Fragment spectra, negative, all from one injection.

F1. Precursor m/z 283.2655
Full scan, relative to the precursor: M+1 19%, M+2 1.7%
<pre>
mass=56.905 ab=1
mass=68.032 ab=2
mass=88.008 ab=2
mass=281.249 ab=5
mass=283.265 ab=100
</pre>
C18H35O2-; most likely C18H36O2 as [M-H]-. No structure assigned. Observed at 5.8 min. CE 24.

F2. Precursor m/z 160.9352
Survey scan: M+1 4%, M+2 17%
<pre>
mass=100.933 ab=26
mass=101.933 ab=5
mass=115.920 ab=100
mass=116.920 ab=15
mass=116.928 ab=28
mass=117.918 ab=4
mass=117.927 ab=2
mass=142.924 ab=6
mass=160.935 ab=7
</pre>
Reads as inorganic or metal-containing ion. Observed at 5.9 min. CE 24.

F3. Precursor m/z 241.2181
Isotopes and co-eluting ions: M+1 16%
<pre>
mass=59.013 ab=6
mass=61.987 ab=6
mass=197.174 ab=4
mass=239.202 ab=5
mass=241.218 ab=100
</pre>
Best ion formula, uncertain: C15H29O2-. Observed at 5.9 min. CE 24.

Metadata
Organism: Homo sapiens
Acquired on: Thermo Q Exactive Orbitrap
Sample: genotype: IFITM3 overexpression; strain: THP1; material: cultured cells; group: THP1 Oe-IFITM3; chromatography: Reversed phase; ACQUITY UPLC HSS T3 (150 x 2.1mm,1.8um)
Study: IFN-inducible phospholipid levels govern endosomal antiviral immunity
